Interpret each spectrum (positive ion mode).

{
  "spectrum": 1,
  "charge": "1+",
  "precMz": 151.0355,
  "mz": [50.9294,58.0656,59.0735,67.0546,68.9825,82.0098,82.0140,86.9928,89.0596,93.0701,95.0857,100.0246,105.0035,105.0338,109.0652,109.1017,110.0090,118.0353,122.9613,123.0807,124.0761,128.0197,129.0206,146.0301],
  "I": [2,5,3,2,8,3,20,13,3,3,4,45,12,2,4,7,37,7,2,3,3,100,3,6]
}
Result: Reads as magnesium adduct ion (MgC5H7N2O2+). Confidence 0.79. It comes off at 4.2 min.

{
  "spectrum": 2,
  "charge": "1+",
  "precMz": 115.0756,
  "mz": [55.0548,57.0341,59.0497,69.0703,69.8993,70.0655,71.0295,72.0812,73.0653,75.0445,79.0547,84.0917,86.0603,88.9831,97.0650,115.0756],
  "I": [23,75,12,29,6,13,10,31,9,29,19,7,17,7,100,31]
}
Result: Precursor loses H2O to 97.0650, 2 H2O to 79.0547, CH2O2 to 69.0703, C2H4O2 to 55.0548. Fragments with one fitting formula: 86.0603 C4H8NO+, 75.0445 C3H7O2+, 73.0653 C4H9O+, 70.0655 C4H8N+, 69.0703 C5H9+, 59.0497 C3H7O+, 57.0341 C3H5O+, 55.0548 C4H7+. It comes off at 4.2 min.

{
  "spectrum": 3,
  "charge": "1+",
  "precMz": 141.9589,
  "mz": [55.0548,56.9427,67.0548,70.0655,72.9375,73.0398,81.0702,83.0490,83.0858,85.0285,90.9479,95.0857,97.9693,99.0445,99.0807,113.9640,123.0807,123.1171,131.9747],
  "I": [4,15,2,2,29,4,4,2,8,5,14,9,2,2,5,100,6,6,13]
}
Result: Reads as iron adduct ion (FeC3H4NO2+). Confidence 0.97. It comes off at 4.2 min.

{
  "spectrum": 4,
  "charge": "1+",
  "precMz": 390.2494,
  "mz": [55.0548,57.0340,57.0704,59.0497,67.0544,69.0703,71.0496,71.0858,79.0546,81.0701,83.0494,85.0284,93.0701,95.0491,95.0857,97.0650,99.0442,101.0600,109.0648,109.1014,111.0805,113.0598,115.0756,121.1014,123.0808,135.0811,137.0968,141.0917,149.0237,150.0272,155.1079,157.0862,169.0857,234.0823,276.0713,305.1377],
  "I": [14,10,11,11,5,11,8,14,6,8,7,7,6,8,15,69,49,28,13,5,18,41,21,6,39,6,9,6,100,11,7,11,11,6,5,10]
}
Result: Tentative composition C19H36NO7+. A better scan would help confirm this. Confidence 0.77. It comes off at 4.2 min.
Peak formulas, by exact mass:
  55.0548 C4H7+
  57.0340 C3H5O+
  57.0704 C4H9+
  59.0497 C3H7O+
  67.0544 C5H7+
  69.0703 C5H9+
  71.0496 C4H7O+
  71.0858 C5H11+
  79.0546 C6H7+
  81.0701 C6H9+
  83.0494 C5H7O+
  85.0284 C4H5O2+
  93.0701 C7H9+
  95.0491 C6H7O+
  95.0857 C7H11+
  97.0650 C6H9O+
  99.0442 C5H7O2+
  101.0600 C5H9O2+
  109.0648 C7H9O+
  109.1014 C8H13+
  111.0805 C7H11O+
  113.0598 C6H9O2+
  115.0756 C6H11O2+
  121.1014 C9H13+
  135.0811 C9H11O+
  137.0968 C9H13O+
  141.0917 C8H13O2+
  149.0237 C8H5O3+
  155.1079 C9H15O2+
  157.0862 C8H13O3+
  169.0857 C9H13O3+

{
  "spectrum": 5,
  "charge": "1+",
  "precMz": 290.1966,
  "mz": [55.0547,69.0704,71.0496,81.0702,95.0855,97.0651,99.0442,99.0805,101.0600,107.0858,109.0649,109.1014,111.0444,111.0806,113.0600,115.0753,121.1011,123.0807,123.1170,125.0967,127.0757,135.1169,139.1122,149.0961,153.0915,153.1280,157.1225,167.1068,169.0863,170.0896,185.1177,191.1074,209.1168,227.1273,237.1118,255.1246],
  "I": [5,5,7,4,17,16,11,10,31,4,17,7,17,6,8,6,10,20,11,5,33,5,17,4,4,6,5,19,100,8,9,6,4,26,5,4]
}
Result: C14H28NO5+; most likely C14H24O5 as [M+NH4]+. No structure assigned. Confidence 0.90. It comes off at 4.3 min.
Peak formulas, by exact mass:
  55.0547 C4H7+
  69.0704 C5H9+
  71.0496 C4H7O+
  95.0855 C7H11+
  97.0651 C6H9O+
  99.0442 C5H7O2+
  99.0805 C6H11O+
  101.0600 C5H9O2+
  107.0858 C8H11+
  109.0649 C7H9O+
  109.1014 C8H13+
  111.0444 C6H7O2+
  111.0806 C7H11O+
  113.0600 C6H9O2+
  115.0753 C6H11O2+
  121.1011 C9H13+
  123.1170 C9H15+
  125.0967 C8H13O+
  127.0757 C7H11O2+
  135.1169 C10H15+
  139.1122 C9H15O+
  149.0961 C10H13O+
  153.1280 C10H17O+
  157.1225 C9H17O2+
  185.1177 C10H17O3+
  191.1074 C12H15O2+
  209.1168 C12H17O3+
  227.1273 C12H19O4+

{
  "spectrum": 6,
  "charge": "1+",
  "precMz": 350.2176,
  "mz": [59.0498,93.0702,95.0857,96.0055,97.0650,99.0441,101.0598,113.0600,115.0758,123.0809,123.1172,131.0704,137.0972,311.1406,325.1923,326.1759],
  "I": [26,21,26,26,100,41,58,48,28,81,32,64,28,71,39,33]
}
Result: C16H32NO7+; most likely C16H28O7 as [M+NH4]+. No structure assigned. Confidence 0.82. It comes off at 4.3 min.
Peak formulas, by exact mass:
  59.0498 C3H7O+
  93.0702 C7H9+
  95.0857 C7H11+
  97.0650 C6H9O+
  99.0441 C5H7O2+
  101.0598 C5H9O2+
  113.0600 C6H9O2+
  115.0758 C6H11O2+
  123.1172 C9H15+
  131.0704 C6H11O3+
  137.0972 C9H13O+

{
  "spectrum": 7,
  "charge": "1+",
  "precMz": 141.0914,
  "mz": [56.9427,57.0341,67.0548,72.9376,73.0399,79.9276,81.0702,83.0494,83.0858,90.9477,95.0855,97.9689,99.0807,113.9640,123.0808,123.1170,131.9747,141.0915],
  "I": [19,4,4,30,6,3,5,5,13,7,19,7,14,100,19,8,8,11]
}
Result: C8H13O2+; most likely C8H12O2 as [M+H]+. No structure assigned. Much of the strong signal is not assigned to this ion. It comes off at 4.3 min.

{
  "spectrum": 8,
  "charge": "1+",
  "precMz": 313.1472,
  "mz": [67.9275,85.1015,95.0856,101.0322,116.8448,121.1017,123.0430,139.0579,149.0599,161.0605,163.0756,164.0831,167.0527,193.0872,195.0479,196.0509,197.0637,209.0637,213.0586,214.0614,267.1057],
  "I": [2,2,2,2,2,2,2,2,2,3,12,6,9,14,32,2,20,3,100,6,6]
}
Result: Formula candidates: C16H25O4S+ 0.71. If right, neutral C16H24O4S, [M+H]+. Under C16H25O4S+: peaks explained: 267.1057 C14H19O3S+, 213.0586 C10H13O3S+, 197.0637 C10H13O2S+, 195.0479 C10H11O2S+, 193.0872 C11H13O3+, 167.0527 C9H11OS+, 163.0756 C10H11O2+. It comes off at 4.3 min.

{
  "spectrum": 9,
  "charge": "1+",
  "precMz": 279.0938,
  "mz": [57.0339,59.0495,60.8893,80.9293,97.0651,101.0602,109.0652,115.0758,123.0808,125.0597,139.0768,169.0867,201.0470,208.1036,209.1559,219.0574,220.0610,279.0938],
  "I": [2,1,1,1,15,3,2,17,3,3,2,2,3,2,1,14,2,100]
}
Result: Composition C18H16OP+; not identified further. It comes off at 4.4 min.

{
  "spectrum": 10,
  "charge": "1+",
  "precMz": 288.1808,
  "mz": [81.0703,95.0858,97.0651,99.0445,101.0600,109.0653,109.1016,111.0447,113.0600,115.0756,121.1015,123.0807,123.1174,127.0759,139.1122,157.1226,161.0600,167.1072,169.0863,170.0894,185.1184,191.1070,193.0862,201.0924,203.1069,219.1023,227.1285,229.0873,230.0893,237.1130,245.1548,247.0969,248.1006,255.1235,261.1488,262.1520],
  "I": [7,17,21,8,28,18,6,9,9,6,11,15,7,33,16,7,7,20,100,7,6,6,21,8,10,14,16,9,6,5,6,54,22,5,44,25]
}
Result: Tentative composition C14H26NO5+. Confidence 0.72. It comes off at 4.4 min.
Peak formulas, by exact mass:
  81.0703 C6H9+
  95.0858 C7H11+
  97.0651 C6H9O+
  99.0445 C5H7O2+
  101.0600 C5H9O2+
  109.0653 C7H9O+
  109.1016 C8H13+
  111.0447 C6H7O2+
  113.0600 C6H9O2+
  115.0756 C6H11O2+
  121.1015 C9H13+
  123.1174 C9H15+
  127.0759 C7H11O2+
  139.1122 C9H15O+
  157.1226 C9H17O2+
  167.1072 C10H15O2+
  169.0863 C9H13O3+
  185.1184 C10H17O3+
  191.1070 C12H15O2+
  193.0862 C11H13O3+
  203.1069 C13H15O2+
  227.1285 C12H19O4+

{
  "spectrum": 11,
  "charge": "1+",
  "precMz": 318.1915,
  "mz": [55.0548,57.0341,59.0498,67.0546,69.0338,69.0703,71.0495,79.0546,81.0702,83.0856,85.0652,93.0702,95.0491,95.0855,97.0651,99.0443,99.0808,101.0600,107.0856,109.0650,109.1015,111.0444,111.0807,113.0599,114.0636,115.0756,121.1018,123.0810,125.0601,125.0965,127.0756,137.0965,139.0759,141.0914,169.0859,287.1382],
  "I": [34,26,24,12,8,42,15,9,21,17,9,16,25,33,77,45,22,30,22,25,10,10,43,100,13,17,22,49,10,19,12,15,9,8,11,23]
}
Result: C15H28NO6+; most likely C15H24O6 as [M+NH4]+. No structure assigned. Confidence 0.85. It comes off at 4.4 min.
Peak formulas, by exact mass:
  55.0548 C4H7+
  57.0341 C3H5O+
  59.0498 C3H7O+
  67.0546 C5H7+
  69.0338 C4H5O+
  69.0703 C5H9+
  71.0495 C4H7O+
  79.0546 C6H7+
  81.0702 C6H9+
  83.0856 C6H11+
  85.0652 C5H9O+
  93.0702 C7H9+
  95.0491 C6H7O+
  95.0855 C7H11+
  97.0651 C6H9O+
  99.0443 C5H7O2+
  99.0808 C6H11O+
  101.0600 C5H9O2+
  107.0856 C8H11+
  109.0650 C7H9O+
  109.1015 C8H13+
  111.0444 C6H7O2+
  111.0807 C7H11O+
  113.0599 C6H9O2+
  115.0756 C6H11O2+
  121.1018 C9H13+
  125.0601 C7H9O2+
  125.0965 C8H13O+
  127.0756 C7H11O2+
  137.0965 C9H13O+
  139.0759 C8H11O2+
  141.0914 C8H13O2+
  169.0859 C9H13O3+

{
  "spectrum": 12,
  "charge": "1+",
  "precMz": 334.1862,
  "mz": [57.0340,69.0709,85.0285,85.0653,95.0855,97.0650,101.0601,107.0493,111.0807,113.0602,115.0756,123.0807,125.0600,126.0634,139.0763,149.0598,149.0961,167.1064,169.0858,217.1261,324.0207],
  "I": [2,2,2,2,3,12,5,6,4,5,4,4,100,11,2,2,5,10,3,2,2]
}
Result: C15H28NO7+; most likely C15H24O7 as [M+NH4]+. No structure assigned. Confidence 0.86. It comes off at 4.5 min.
Peak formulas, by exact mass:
  97.0650 C6H9O+
  101.0601 C5H9O2+
  107.0493 C7H7O+
  111.0807 C7H11O+
  113.0602 C6H9O2+
  115.0756 C6H11O2+
  125.0600 C7H9O2+
  149.0961 C10H13O+
  167.1064 C10H15O2+

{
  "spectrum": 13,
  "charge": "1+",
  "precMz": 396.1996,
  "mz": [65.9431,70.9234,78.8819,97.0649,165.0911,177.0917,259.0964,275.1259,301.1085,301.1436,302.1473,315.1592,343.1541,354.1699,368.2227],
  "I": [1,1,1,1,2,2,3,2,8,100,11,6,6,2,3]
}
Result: Tentative composition C20H30NO7+. A better scan would help confirm this. Confidence 0.59. It comes off at 4.5 min.
Peak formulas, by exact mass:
  301.1085 C17H17O5+
  301.1436 C18H21O4+
  315.1592 C19H23O4+
  343.1541 C20H23O5+

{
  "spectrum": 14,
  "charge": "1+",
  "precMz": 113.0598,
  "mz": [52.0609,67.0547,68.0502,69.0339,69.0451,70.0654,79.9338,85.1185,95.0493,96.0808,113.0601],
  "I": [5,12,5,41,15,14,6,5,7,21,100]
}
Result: Precursor loses H2O to 95.0493, CH2O2 to 67.0547. Fragments with one fitting formula: 69.0451 C3H5N2+, 69.0339 C4H5O+, 68.0502 C4H6N+, 67.0547 C5H7+. It comes off at 4.5 min.

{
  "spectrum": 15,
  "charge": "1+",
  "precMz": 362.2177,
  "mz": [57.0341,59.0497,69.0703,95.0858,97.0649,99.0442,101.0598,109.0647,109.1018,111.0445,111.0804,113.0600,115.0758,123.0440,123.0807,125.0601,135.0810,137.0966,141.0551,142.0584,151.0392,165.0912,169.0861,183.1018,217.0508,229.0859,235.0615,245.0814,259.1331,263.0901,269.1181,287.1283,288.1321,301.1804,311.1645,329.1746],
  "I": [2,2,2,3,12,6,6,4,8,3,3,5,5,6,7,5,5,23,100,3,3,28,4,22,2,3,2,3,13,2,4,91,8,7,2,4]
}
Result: C17H32NO7+; most likely C17H28O7 as [M+NH4]+. No structure assigned. Confidence 0.85. It comes off at 4.5 min.
Peak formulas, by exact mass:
  97.0649 C6H9O+
  99.0442 C5H7O2+
  101.0598 C5H9O2+
  109.0647 C7H9O+
  109.1018 C8H13+
  113.0600 C6H9O2+
  115.0758 C6H11O2+
  123.0440 C7H7O2+
  125.0601 C7H9O2+
  135.0810 C9H11O+
  137.0966 C9H13O+
  141.0551 C7H9O3+
  165.0912 C10H13O2+
  183.1018 C10H15O3+
  259.1331 C16H19O3+

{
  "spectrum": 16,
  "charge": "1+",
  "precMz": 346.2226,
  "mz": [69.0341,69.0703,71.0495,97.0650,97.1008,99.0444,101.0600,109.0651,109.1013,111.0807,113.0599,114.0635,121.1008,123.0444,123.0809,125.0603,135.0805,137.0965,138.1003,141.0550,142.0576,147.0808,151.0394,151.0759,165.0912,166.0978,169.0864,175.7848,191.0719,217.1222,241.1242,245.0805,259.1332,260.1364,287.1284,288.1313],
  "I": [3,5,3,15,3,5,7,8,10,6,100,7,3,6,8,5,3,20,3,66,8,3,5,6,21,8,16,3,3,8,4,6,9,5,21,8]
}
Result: C17H32NO6+; most likely C17H28O6 as [M+NH4]+. No structure assigned. Confidence 0.86. It comes off at 4.5 min.
Peak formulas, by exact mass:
  69.0703 C5H9+
  97.0650 C6H9O+
  99.0444 C5H7O2+
  101.0600 C5H9O2+
  109.0651 C7H9O+
  109.1013 C8H13+
  111.0807 C7H11O+
  113.0599 C6H9O2+
  123.0444 C7H7O2+
  125.0603 C7H9O2+
  137.0965 C9H13O+
  141.0550 C7H9O3+
  151.0394 C8H7O3+
  151.0759 C9H11O2+
  165.0912 C10H13O2+
  169.0864 C9H13O3+
  217.1222 C14H17O2+

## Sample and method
Organism or sample type: Homo sapiens
MS platform: Q Exactive
Study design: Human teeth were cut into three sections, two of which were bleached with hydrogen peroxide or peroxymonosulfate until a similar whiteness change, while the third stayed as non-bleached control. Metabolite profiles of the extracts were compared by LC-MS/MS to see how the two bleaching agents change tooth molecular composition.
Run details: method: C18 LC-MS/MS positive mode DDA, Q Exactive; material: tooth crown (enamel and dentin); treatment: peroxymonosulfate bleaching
Dataset: phase 3 300 human teeth samples
